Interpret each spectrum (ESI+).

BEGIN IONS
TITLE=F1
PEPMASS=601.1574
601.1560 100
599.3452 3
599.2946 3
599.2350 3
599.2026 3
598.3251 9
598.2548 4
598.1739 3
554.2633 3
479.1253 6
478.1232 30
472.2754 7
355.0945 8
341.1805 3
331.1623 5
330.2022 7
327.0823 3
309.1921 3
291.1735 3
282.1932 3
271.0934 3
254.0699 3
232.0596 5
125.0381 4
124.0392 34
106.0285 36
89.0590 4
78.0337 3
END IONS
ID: [M+H]+ of C30H24N4O10; a weak lead is Nicofuranose, O=C(OCC1OC(O)(COC(=O)c2cccnc2)C(OC(=O)c2cccnc2)C1OC(=O)c1cccnc1)c1cccnc1 or something close to it. Likely class: Carboxylic acids and derivatives. Eluted at 187 s.
Peaks: 78.0337: C5H4N+; 89.0590: C4H9O2+; 106.0285: C6H4NO+; 124.0392: C6H6NO2+; 232.0596: C10H8N4O3+•; 271.0934: C11H15N2O6+; 327.0823: C13H15N2O8+; 355.0945: C21H13N3O3+•; 601.1560: precursor
Ranked candidates for C30H24N4O10 [M+H]+: Nicofuranose, O=C(OCC1OC(O)(COC(=O)c2cccnc2)C(OC(=O)c2cccnc2)C1OC(=O)c1cccnc1)c1cccnc1, p=0.58; O=C(OC1C(O)C(O)C(OC(=O)c2cccnc2)C(OC(=O)c2cccnc2)C1OC(=O)c1cccnc1)c1cccnc1, p=0.16; O=C(OCC1(OC(=O)c2cccnc2)OC(CO)C(OC(=O)c2cccnc2)C1OC(=O)c1cccnc1)c1cccnc1, p=0.07; O=CC(OC(=O)c1cccnc1)C(OC(=O)c1cccnc1)C(OC(=O)c1cccnc1)C(CO)OC(=O)c1cccnc1, p=0.05; O=C(OCC(=O)C(OC(=O)c1cccnc1)C(OC(=O)c1cccnc1)C(CO)OC(=O)c1cccnc1)c1cccnc1, p=0.04; something else, p=0.10

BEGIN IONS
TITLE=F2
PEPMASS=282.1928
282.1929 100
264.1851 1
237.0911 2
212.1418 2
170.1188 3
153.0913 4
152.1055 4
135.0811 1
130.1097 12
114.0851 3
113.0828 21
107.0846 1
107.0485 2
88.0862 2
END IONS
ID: Candidate ion formulas, none certain: C13H24N5O2+ (46% of fragment height). Top candidate: [M+H]+ of C13H23N5O2. Assuming C13H24N5O2+: fragment formulas: 170.1188 C9H16NO2+, 153.0913 C9H13O2+, 135.0811 C9H11O+, 113.0828 C4H9N4+, 107.0485 C7H7O+, 88.0862 C3H10N3+. Eluted at 183 s.

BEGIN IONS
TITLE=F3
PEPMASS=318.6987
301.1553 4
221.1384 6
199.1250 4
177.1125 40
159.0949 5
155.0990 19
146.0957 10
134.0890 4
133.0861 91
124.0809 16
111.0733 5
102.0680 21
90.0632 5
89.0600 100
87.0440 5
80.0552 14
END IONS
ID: Low-mass fragments fit 89.0600 C4H9O2+. Possible markers: 89.0600 (polyethylene glycol unit). Eluted at 182 s.

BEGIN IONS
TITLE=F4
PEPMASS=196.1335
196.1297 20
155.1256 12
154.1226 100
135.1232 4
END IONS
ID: Composition C11H18NO2+; not identified further. A better scan would help confirm this. Eluted at 179 s.
Peaks: 154.1226: C9H16NO+ (loss of C2H2O)

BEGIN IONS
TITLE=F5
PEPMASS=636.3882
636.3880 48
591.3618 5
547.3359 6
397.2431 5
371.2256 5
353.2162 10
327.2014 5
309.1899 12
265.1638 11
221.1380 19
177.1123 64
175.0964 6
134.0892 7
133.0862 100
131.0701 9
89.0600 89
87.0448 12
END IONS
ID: Low-mass fragments fit 133.0862 C6H13O3+, 131.0701 C6H11O3+, 89.0600 C4H9O2+. Possible markers: 133.0862 (polyethylene glycol unit), 89.0600 (polyethylene glycol unit). Eluted at 182 s.

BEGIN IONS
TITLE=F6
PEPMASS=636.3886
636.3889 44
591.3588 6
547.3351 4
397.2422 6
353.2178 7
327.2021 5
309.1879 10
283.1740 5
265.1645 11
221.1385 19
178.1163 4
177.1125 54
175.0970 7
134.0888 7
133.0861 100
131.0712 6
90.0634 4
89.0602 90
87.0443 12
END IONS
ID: Low-mass fragments fit 133.0861 C6H13O3+, 89.0602 C4H9O2+, 87.0443 C4H7O2+. Possible markers: 133.0861 (polyethylene glycol unit), 89.0602 (polyethylene glycol unit). Eluted at 181 s.

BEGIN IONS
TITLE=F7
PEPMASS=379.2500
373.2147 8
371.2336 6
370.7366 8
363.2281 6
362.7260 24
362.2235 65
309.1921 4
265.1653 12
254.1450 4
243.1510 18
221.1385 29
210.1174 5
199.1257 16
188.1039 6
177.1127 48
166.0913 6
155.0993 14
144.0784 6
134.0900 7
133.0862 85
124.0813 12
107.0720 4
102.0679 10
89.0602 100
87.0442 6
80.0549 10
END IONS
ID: Losses from the precursor: NH3 to 362.2235. Low-mass fragments fit 133.0862 C6H13O3+, 89.0602 C4H9O2+, 87.0442 C4H7O2+. Possible markers: 133.0862 (polyethylene glycol unit), 89.0602 (polyethylene glycol unit). Eluted at 188 s.

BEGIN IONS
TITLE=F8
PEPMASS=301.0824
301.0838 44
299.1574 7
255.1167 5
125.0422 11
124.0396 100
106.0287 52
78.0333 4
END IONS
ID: Low-mass fragments fit 124.0396 C6H6NO2+. Candidate ion formulas, none certain: C15H13N2O5+ (42% of fragment height). Eluted at 187 s.

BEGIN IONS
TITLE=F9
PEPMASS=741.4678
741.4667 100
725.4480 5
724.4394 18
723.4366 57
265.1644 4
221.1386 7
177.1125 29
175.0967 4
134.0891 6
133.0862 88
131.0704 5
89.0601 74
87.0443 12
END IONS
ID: Low-mass fragments fit 133.0862 C6H13O3+, 131.0704 C6H11O3+, 89.0601 C4H9O2+, 87.0443 C4H7O2+. Possible markers: 133.0862 (polyethylene glycol unit), 89.0601 (polyethylene glycol unit). Candidate ion formulas, none certain: C34H69N4O11S+ (80% of fragment height). Eluted at 188 s.

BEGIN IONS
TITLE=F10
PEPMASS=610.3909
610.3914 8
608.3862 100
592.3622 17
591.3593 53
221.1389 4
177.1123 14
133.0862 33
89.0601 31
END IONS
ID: Low-mass fragments fit 133.0862 C6H13O3+, 89.0601 C4H9O2+. Possible markers: 133.0862 (polyethylene glycol unit), 89.0601 (polyethylene glycol unit). Eluted at 177 s.

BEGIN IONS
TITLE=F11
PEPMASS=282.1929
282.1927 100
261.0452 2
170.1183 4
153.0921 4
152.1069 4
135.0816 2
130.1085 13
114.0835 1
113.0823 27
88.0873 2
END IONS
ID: Low-mass fragments fit 113.0823 C4H9N4+, 88.0873 C3H10N3+. Candidate ion formulas, none certain: C13H24N5O2+ (57% of fragment height). Eluted at 187 s.

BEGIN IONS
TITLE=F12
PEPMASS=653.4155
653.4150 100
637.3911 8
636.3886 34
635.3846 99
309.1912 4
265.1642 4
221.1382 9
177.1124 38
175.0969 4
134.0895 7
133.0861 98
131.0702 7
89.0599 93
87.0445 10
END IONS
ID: Low-mass fragments fit 133.0861 C6H13O3+, 131.0702 C6H11O3+, 89.0599 C4H9O2+, 87.0445 C4H7O2+. Possible markers: 133.0861 (polyethylene glycol unit), 89.0599 (polyethylene glycol unit). Eluted at 180 s.

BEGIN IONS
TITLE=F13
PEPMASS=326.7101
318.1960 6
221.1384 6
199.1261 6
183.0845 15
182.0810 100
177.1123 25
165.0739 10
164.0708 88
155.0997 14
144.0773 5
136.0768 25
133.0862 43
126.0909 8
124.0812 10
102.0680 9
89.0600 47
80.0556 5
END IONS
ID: Low-mass fragments fit 89.0600 C4H9O2+. Possible markers: 89.0600 (polyethylene glycol unit). Eluted at 181 s.

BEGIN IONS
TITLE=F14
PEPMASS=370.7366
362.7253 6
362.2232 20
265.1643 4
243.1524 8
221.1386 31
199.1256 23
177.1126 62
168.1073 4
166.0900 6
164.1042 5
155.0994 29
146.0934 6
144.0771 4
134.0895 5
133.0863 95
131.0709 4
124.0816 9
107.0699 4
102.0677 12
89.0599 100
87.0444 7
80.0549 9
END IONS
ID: Low-mass fragments fit 133.0863 C6H13O3+, 89.0599 C4H9O2+, 87.0444 C4H7O2+. Possible markers: 133.0863 (polyethylene glycol unit), 89.0599 (polyethylene glycol unit). Eluted at 188 s.

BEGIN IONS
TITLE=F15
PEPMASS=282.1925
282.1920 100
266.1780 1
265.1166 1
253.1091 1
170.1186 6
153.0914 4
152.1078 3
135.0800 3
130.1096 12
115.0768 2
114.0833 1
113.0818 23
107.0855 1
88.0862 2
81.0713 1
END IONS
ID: Low-mass fragments fit 113.0818 C4H9N4+, 107.0855 C8H11+. Eluted at 184 s.

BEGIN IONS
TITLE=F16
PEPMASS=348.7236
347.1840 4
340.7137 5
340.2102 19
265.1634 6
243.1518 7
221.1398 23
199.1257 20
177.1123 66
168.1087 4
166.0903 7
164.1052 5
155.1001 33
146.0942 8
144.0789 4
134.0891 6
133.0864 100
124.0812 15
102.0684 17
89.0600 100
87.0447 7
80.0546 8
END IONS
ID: Low-mass fragments fit 133.0864 C6H13O3+, 89.0600 C4H9O2+, 87.0447 C4H7O2+. Possible markers: 133.0864 (polyethylene glycol unit), 89.0600 (polyethylene glycol unit). Eluted at 184 s.

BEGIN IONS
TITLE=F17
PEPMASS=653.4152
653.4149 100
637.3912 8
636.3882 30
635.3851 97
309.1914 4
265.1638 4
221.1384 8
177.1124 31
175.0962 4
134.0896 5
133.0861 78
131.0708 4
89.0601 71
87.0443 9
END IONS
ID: Low-mass fragments fit 133.0861 C6H13O3+, 89.0601 C4H9O2+, 87.0443 C4H7O2+. Possible markers: 133.0861 (polyethylene glycol unit), 89.0601 (polyethylene glycol unit). Eluted at 181 s.

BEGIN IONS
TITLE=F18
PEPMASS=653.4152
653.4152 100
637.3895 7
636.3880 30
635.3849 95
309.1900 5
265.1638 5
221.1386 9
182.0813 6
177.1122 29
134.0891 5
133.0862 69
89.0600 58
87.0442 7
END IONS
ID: Low-mass fragments fit 133.0862 C6H13O3+, 89.0600 C4H9O2+, 87.0442 C4H7O2+. Possible markers: 133.0862 (polyethylene glycol unit), 89.0600 (polyethylene glycol unit). Eluted at 182 s.

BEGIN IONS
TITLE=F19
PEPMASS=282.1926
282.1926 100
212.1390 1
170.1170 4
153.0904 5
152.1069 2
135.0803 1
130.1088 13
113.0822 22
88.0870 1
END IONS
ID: Candidate ion formulas, none certain: C13H24N5O2+ (80% of fragment height). Top candidate: [M+H]+ of C13H23N5O2. Assuming C13H24N5O2+: peaks explained: 212.1390 C10H18N3O2+, 170.1170 C9H16NO2+, 153.0904 C9H13O2+, 152.1069 C9H14NO+, 135.0803 C9H11O+, 113.0822 C4H9N4+, 88.0870 C3H10N3+. Eluted at 186 s.

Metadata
Sample origin: Homo sapiens
Acquired on: maXis impact HD
Sample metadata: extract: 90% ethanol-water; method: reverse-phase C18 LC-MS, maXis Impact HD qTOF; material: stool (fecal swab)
Data set: American Gut Phase 1 - Metabolomics
